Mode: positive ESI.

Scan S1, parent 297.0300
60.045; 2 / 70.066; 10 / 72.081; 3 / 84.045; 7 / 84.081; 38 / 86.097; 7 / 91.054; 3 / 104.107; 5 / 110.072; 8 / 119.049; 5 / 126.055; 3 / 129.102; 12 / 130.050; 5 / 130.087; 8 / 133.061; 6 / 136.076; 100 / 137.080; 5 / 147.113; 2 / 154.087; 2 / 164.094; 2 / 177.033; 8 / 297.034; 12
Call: Small ions: 86.097 C5H12N+, 84.081 C5H10N+, 84.045 C4H6NO+, 70.066 C4H8N+. Often a marker: 84.081 (lysine or pipecolate immonium); isomers are possible. No confident formula. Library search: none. Elutes at 20 s.

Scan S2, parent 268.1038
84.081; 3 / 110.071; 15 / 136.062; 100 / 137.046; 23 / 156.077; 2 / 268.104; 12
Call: Likely Adenosine, Nc1ncnc2c1ncn2C1OC(CO)C(O)C1O (C10H13N5O4, [M+H]+). Class: Purine nucleosides. Confidence 0.70. Elutes at 21 s.
Candidates for C10H13N5O4 [M+H]+, with the chance of each: Adenosine, Nc1ncnc2c1ncn2C1OC(CO)C(O)C1O (0.70); not listed (0.30)
Peak formulas, by exact mass: 110.071: C5H8N3+; 136.062: C5H6N5+ protonated adenine; 137.046: C5H5N4O+; 268.104: precursor

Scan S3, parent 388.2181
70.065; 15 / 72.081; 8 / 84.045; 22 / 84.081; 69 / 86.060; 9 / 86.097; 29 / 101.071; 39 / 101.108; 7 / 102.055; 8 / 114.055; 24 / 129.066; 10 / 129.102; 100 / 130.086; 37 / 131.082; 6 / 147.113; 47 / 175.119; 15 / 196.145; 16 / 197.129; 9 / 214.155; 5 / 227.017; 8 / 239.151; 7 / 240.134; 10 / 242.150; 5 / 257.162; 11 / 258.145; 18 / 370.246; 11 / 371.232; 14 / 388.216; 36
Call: [M+H]+ of C16H29N5O6; a weak lead is Leu-Gln-Gln, CC(C)CC(N)C(=O)NC(CCC(N)=O)C(=O)NC(CCC(N)=O)C(=O)O or something close to it. This scan alone may not settle the call. Confidence 0.51. Elutes at 18 s.
Candidates for C16H29N5O6 [M+H]+, with the chance of each: Leu-Gln-Gln, CC(C)CC(N)C(=O)NC(CCC(N)=O)C(=O)NC(CCC(N)=O)C(=O)O (0.15); not listed (0.85)
Peak formulas, by exact mass: 70.065: C4H8N+; 72.081: C4H10N+; 84.045: C4H6NO+; 84.081: C5H10N+; 86.060: C4H8NO+; 86.097: C5H12N+; 101.071: C4H9N2O+; 101.108: C5H13N2+; 102.055: C4H8NO2+; 114.055: C5H8NO2+; 129.066: C5H9N2O2+; 129.102: C6H13N2O+; 130.086: C6H12NO2+; 131.082: C5H11N2O2+; 147.113: C6H15N2O2+; 175.119: C6H15N4O2+; 196.145: C10H18N3O+; 197.129: C10H17N2O2+; 214.155: C10H20N3O2+; 239.151: C11H19N4O2+; 240.134: C11H18N3O3+; 242.150: C11H20N3O3+; 257.162: C11H21N4O3+; 258.145: C11H20N3O4+; 388.216: precursor

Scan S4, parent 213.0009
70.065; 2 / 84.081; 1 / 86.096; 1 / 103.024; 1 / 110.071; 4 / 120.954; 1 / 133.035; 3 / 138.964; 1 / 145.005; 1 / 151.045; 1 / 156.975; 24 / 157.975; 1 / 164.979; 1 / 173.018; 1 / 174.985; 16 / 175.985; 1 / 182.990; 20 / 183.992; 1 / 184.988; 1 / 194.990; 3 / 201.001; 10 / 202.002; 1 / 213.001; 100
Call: Neutral losses: H2O to 194.990, CH2O to 182.990, HPO3 to 133.035. Ranked ion formulas (unconfirmed): C6H6NaO7+ 0.28. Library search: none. Elutes at 17 s.

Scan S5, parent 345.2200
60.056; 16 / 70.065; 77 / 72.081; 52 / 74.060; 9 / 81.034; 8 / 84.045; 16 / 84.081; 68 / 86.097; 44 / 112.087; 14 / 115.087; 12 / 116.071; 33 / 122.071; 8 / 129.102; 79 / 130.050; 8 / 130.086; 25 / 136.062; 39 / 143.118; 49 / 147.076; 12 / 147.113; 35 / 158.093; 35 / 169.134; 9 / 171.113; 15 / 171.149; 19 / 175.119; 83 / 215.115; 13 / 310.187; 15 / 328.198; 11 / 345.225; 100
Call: Small ions: 171.149 C9H19N2O+, 171.113 C8H15N2O2+, 169.134 C9H17N2O+, 147.113 C6H15N2O2+, 143.118 C7H15N2O+, 136.062 C5H6N5+, 130.086 C6H12NO2+, 130.050 C5H8NO3+, 129.102 C6H13N2O+, 122.071 C6H8N3+, 116.071 C5H10NO2+, 115.087 C5H11N2O+, 112.087 C5H10N3+, 86.097 C5H12N+, 84.081 C5H10N+, 84.045 C4H6NO+, 81.034 C5H5O+, 74.060 C3H8NO+, 72.081 C4H10N+, 70.065 C4H8N+. Often a marker: 136.062 (protonated adenine), 86.097 (leucine or isoleucine immonium), 84.081 (lysine or pipecolate immonium); isomers are possible. No confident formula. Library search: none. Elutes at 21 s.

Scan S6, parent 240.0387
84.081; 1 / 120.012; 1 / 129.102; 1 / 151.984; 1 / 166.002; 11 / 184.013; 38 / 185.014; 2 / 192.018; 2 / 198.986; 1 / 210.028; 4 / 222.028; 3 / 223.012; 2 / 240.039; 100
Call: Tentative composition C5H16KNO5P+. Another ion of the same compound would help confirm this. Elutes at 17 s.

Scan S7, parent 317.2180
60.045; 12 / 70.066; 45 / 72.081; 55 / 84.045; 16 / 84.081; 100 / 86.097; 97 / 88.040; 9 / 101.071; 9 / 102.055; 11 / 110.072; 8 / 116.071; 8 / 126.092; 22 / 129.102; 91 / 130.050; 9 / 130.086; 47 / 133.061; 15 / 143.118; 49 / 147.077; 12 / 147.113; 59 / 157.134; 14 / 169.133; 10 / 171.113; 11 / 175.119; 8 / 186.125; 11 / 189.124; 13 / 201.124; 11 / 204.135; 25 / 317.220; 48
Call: [M+H]+ of C14H28N4O4; a weak lead is isoleucylglycyllysine, CCC(C)C(N)C(=O)NCC(=O)NC(CCCCN)C(=O)O or something close to it. Class: Polypeptides. Confidence 0.51. Elutes at 22 s.
Candidates for C14H28N4O4 [M+H]+, with the chance of each: leucylglycyllysine, CC(C)CC(N)C(=O)NCC(=O)NC(CCCCN)C(=O)O (0.09); isoleucylglycyllysine, CCC(C)C(N)C(=O)NCC(=O)NC(CCCCN)C(=O)O (0.07); glycylisoleucyllysine, CCC(C)C(NC(=O)CN)C(=O)NC(CCCCN)C(=O)O (0.04); not listed (0.80)
Peak formulas, by exact mass: 60.045: C2H6NO+; 70.066: C4H8N+; 72.081: C4H10N+; 84.045: C4H6NO+; 84.081: C5H10N+; 86.097: C5H12N+; 88.040: C3H6NO2+; 101.071: C4H9N2O+; 102.055: C4H8NO2+; 110.072: C5H8N3+; 116.071: C5H10NO2+; 126.092: C7H12NO+; 129.102: C6H13N2O+; 130.050: C5H8NO3+; 130.086: C6H12NO2+; 133.061: C4H9N2O3+; 143.118: C7H15N2O+; 147.077: C5H11N2O3+; 147.113: C6H15N2O2+; 157.134: C8H17N2O+; 169.133: C9H17N2O+; 171.113: C8H15N2O2+; 175.119: C6H15N4O2+; 186.125: C8H16N3O2+; 189.124: C8H17N2O3+; 201.124: C9H17N2O3+; 204.135: C8H18N3O3+; 317.220: precursor

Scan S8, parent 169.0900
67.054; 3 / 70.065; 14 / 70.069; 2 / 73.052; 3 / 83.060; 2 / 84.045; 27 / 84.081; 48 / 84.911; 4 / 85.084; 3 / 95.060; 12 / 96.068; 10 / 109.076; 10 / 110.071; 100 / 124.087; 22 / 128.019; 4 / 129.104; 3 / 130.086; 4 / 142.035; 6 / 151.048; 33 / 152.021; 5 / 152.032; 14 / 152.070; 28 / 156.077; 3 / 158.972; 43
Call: No confident formula. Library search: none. Elutes at 14 s.

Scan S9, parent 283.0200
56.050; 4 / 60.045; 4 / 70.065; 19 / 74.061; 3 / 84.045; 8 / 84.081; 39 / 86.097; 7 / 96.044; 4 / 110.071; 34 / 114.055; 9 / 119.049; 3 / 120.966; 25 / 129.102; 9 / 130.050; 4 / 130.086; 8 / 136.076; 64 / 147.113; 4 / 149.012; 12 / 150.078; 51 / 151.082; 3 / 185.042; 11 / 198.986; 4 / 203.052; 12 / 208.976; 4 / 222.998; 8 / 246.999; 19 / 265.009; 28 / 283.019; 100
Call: Neutral losses: 2 H2O to 246.999, C2H4O2 to 222.998, C6H10O5 to 120.966. Small ions: 74.061 C3H8NO+, 70.065 C4H8N+, 60.045 C2H6NO+, 56.050 C3H6N+. Often a marker: 70.065 (proline immonium); isomers are possible. No confident formula. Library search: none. Elutes at 19 s.

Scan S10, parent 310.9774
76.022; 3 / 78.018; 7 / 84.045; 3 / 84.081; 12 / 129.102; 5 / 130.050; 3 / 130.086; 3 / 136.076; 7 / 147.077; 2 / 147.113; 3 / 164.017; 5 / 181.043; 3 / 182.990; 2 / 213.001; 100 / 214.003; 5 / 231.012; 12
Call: Neutral losses: HPO3 to 231.012, H3PO4 to 213.001. Small ions: 84.081 C5H10N+. No confident formula. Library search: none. Elutes at 18 s.

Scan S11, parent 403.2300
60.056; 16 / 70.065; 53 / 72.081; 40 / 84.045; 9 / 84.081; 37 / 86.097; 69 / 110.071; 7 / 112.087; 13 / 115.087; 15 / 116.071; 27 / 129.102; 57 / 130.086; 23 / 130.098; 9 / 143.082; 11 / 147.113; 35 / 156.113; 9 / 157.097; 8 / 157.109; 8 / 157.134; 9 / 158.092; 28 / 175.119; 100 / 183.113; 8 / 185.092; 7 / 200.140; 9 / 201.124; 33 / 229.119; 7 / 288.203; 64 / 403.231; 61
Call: Ion C16H31N6O6+, likely [M+H]+ of C16H30N6O6; structure open. Class: Polypeptides. Confidence 1.00. Elutes at 22 s.
Candidates for C16H30N6O6 [M+H]+, with the chance of each: aspartylleucylarginine, CC(C)CC(NC(=O)C(N)CC(=O)O)C(=O)NC(CCCN=C(N)N)C(=O)O (0.30); Asp-Ile-Arg, CCC(C)C(NC(=O)C(N)CC(=O)O)C(=O)NC(CCCN=C(N)N)C(=O)O (0.25); not listed (0.45)
Peak formulas, by exact mass: 70.065: C4H8N+; 72.081: C4H10N+; 84.045: C4H6NO+; 84.081: C5H10N+; 86.097: C5H12N+; 110.071: C5H8N3+; 112.087: C5H10N3+; 115.087: C5H11N2O+; 116.071: C5H10NO2+; 129.102: C6H13N2O+; 130.086: C6H12NO2+; 130.098: C5H12N3O+; 143.082: C6H11N2O2+; 147.113: C6H15N2O2+; 156.113: C7H14N3O+; 157.097: C7H13N2O2+; 157.109: C6H13N4O+; 157.134: C8H17N2O+; 158.092: C6H12N3O2+; 175.119: C6H15N4O2+; 183.113: C9H15N2O2+; 185.092: C8H13N2O3+; 200.140: C9H18N3O2+; 201.124: C9H17N2O3+; 229.119: C10H17N2O4+; 288.203: C12H26N5O3+; 403.231: precursor

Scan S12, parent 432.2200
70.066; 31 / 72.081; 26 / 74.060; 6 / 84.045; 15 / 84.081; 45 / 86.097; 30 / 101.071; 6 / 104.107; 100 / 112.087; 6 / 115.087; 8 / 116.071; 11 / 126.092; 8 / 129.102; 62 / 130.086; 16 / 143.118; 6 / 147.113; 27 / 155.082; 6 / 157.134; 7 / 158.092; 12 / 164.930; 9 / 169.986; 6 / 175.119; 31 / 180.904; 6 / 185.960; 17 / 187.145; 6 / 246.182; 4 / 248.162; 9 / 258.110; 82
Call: Small ions: 158.092 C6H12N3O2+, 157.134 C8H17N2O+, 155.082 C7H11N2O2+, 147.113 C6H15N2O2+, 143.118 C7H15N2O+, 130.086 C6H12NO2+, 129.102 C6H13N2O+, 126.092 C7H12NO+, 116.071 C5H10NO2+, 115.087 C5H11N2O+, 112.087 C5H10N3+, 104.107 C5H14NO+, 101.071 C4H9N2O+, 86.097 C5H12N+, 84.081 C5H10N+, 84.045 C4H6NO+, 74.060 C3H8NO+, 72.081 C4H10N+, 70.066 C4H8N+. Often a marker: 104.107 (choline), 84.081 (lysine or pipecolate immonium), 84.045 (glutamate or glutamine fragment); isomers are possible. No confident formula. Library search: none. Elutes at 15 s.

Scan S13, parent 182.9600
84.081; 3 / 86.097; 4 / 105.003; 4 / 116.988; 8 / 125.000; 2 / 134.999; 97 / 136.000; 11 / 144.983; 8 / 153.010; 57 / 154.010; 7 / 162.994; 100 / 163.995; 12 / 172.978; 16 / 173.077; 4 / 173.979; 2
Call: Probably not a sample metabolite as such: calcium adduct ion, CaC6H2NO2Na+. Confidence 0.59. Elutes at 13 s.

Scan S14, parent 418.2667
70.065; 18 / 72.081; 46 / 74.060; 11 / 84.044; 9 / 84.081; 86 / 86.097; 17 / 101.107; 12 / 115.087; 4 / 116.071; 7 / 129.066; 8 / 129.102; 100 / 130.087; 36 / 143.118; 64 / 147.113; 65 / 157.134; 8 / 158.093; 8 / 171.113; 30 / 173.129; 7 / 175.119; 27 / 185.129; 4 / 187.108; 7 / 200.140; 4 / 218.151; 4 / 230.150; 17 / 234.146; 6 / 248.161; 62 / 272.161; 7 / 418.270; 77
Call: Small ions: 173.129 C8H17N2O2+, 171.113 C8H15N2O2+, 158.093 C6H12N3O2+, 157.134 C8H17N2O+, 147.113 C6H15N2O2+, 143.118 C7H15N2O+, 130.087 C6H12NO2+, 129.102 C6H13N2O+, 129.066 C5H9N2O2+, 116.071 C5H10NO2+, 101.107 C5H13N2+, 86.097 C5H12N+, 84.081 C5H10N+, 84.044 C4H6NO+, 74.060 C3H8NO+, 72.081 C4H10N+, 70.065 C4H8N+. Often a marker: 86.097 (leucine or isoleucine immonium), 84.081 (lysine or pipecolate immonium), 70.065 (proline immonium); isomers are possible. No confident formula. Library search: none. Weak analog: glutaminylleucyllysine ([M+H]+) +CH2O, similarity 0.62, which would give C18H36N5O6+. Elutes at 17 s.

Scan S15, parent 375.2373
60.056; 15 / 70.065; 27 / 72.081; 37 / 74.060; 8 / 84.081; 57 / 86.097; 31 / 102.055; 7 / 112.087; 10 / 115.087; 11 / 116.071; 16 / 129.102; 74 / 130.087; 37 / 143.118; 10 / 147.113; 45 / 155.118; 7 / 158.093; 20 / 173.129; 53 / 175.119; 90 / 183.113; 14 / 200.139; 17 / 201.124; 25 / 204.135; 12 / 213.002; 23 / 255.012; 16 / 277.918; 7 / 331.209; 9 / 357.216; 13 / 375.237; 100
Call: Small ions: 173.129 C8H17N2O2+, 158.093 C6H12N3O2+, 155.118 C8H15N2O+, 147.113 C6H15N2O2+, 143.118 C7H15N2O+, 130.087 C6H12NO2+, 129.102 C6H13N2O+, 116.071 C5H10NO2+, 115.087 C5H11N2O+, 112.087 C5H10N3+, 102.055 C4H8NO2+, 86.097 C5H12N+, 84.081 C5H10N+, 74.060 C3H8NO+, 72.081 C4H10N+, 70.065 C4H8N+. Often a marker: 86.097 (leucine or isoleucine immonium), 84.081 (lysine or pipecolate immonium), 70.065 (proline immonium); isomers are possible. No confident formula. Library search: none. Elutes at 17 s.

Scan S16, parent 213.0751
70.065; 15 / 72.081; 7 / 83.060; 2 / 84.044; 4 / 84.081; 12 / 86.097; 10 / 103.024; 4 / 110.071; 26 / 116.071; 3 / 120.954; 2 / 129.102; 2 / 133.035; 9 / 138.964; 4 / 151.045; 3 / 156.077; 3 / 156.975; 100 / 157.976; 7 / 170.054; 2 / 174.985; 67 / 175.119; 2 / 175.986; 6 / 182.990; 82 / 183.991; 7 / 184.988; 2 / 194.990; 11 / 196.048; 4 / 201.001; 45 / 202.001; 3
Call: Ion C6H14KN4O2+, likely [M+K]+ of C6H14N4O2; structure open. Elutes at 15 s.

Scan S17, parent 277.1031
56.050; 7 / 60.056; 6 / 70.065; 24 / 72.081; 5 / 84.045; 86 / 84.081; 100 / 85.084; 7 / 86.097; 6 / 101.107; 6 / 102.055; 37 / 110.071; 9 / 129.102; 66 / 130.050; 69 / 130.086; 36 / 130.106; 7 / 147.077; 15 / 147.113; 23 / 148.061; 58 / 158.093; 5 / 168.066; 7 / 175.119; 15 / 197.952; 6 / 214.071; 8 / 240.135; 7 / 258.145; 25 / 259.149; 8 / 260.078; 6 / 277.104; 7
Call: Tentatively .gamma.-Glutamyl-L-glutamic Acid, NC(CCC(=O)NC(CCC(=O)O)C(=O)O)C(=O)O (C10H16N2O7, [M+H]+). Class: Carboxylic acids and derivatives. Confidence 0.64. Elutes at 19 s.
Candidates for C10H16N2O7 [M+H]+, with the chance of each: .gamma.-Glutamyl-L-glutamic Acid, NC(CCC(=O)NC(CCC(=O)O)C(=O)O)C(=O)O (0.64); Glu-glu, NC(CCC(=O)O)C(=O)NC(CCC(=O)O)C(=O)O (0.06); not listed (0.30)
Peak formulas, by exact mass: 56.050: C3H6N+; 70.065: C4H8N+; 72.081: C4H10N+; 84.045: C4H6NO+; 84.081: C5H10N+; 86.097: C5H12N+; 101.107: C5H13N2+; 102.055: C4H8NO2+; 129.102: C6H13N2O+; 130.050: C5H8NO3+; 130.086: C6H12NO2+; 147.077: C5H11N2O3+; 147.113: C6H15N2O2+; 148.061: C5H10NO4+; 168.066: C8H10NO3+; 214.071: C9H12NO5+ (CH5NO2 lost); 260.078: C10H14NO7+ (NH3 lost); 277.104: precursor

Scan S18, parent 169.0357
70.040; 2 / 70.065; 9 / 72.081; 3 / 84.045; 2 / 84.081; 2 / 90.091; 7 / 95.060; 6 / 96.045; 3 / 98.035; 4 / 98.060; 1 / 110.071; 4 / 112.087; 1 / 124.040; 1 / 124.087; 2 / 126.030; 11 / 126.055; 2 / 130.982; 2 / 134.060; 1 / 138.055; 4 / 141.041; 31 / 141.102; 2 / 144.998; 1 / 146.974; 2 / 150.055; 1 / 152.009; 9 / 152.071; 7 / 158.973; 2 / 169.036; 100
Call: Tentatively Uric acid, O=c1[nH]c(=O)c2[nH]c(O)nc2[nH]1 (C5H4N4O3, [M+H]+). Class: Imidazopyrimidines. This scan alone may not settle the call. Confidence 0.58. Elutes at 20 s.
Candidates for C5H4N4O3 [M+H]+, with the chance of each: Uric acid, O=c1[nH]c(=O)c2[nH]c(O)nc2[nH]1 (0.58); 2,4-dihydro-1H-pyrazolo[4,3-d]pyrimidine-3,5,7-trione, O=c1[nH]c(=O)c2[nH][nH]c(=O)c2[nH]1 (0.11); not listed (0.31)
Peak formulas, by exact mass: 98.035: C3H4N3O+ (C2HNO2 lost); 126.030: C4H4N3O2+ (HNCO lost); 141.041: C4H5N4O2+ (CO lost); 169.036: precursor

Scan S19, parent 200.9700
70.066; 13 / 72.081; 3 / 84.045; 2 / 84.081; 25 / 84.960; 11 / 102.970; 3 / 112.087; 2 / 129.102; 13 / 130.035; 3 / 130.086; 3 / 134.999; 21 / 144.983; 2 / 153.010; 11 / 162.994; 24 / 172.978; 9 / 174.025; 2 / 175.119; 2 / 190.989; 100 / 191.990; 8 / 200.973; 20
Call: No confident formula. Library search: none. Elutes at 14 s.

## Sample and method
Source: Mus musculus
Instrument: Q Exactive
This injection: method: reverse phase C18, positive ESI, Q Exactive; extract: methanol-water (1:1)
Title: ABX 3D Mouse Plates 1-16
Tags: 3DMouse
